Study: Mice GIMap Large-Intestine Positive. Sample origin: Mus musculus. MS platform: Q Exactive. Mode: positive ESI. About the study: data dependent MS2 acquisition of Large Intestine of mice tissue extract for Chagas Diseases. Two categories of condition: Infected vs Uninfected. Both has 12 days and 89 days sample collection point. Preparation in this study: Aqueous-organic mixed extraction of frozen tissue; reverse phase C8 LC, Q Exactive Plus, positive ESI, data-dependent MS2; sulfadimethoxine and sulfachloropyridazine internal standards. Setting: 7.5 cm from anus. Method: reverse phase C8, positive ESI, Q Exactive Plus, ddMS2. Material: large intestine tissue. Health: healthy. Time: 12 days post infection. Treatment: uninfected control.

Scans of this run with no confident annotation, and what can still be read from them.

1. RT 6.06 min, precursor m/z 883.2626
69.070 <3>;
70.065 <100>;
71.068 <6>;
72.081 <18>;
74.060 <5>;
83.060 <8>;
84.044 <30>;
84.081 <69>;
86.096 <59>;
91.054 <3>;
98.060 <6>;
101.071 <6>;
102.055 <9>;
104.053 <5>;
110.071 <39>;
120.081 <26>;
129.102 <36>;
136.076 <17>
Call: By mass alone: 136.076 C8H10NO+, 129.102 C6H13N2O+, 120.081 C8H10N+, 110.071 C5H8N3+, 102.055 C4H8NO2+, 101.071 C4H9N2O+, 98.060 C5H8NO+, 86.096 C5H12N+, 84.081 C5H10N+, 84.044 C4H6NO+, 83.060 C4H7N2+, 74.060 C3H8NO+, 72.081 C4H10N+, 70.065 C4H8N+. Often a marker: 136.076 (tyrosine immonium), 120.081 (phenylalanine immonium), 110.071 (histidine immonium); isomers are possible.

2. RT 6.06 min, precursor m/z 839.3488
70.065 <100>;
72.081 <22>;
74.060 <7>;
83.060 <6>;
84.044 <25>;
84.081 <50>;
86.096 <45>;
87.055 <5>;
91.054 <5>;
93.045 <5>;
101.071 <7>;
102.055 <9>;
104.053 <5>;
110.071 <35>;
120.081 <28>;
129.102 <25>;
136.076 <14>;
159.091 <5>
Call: By mass alone: 159.091 C10H11N2+, 136.076 C8H10NO+, 129.102 C6H13N2O+, 120.081 C8H10N+, 110.071 C5H8N3+, 102.055 C4H8NO2+, 101.071 C4H9N2O+, 91.054 C7H7+, 86.096 C5H12N+, 84.081 C5H10N+, 84.044 C4H6NO+, 83.060 C4H7N2+, 74.060 C3H8NO+, 72.081 C4H10N+, 70.065 C4H8N+. Often a marker: 120.081 (phenylalanine immonium), 110.071 (histidine immonium), 86.096 (leucine or isoleucine immonium); isomers are possible.

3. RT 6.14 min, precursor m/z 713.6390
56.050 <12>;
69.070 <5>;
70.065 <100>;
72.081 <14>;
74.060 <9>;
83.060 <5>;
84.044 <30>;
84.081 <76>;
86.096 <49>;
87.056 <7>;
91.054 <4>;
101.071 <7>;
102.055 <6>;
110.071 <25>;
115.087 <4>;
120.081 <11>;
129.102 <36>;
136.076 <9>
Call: Tentative formulas, best first: C42H85N2O6+ (score 0.39, explains 94%). By mass alone: 136.076 C8H10NO+, 129.102 C6H13N2O+, 120.081 C8H10N+, 110.071 C5H8N3+, 102.055 C4H8NO2+, 101.071 C4H9N2O+, 87.056 C3H7N2O+, 86.096 C5H12N+, 84.081 C5H10N+, 84.044 C4H6NO+, 83.060 C4H7N2+, 74.060 C3H8NO+, 72.081 C4H10N+, 70.065 C4H8N+, 69.070 C5H9+, 56.050 C3H6N+. Often a marker: 110.071 (histidine immonium), 86.096 (leucine or isoleucine immonium), 84.081 (lysine or pipecolate immonium); isomers are possible.
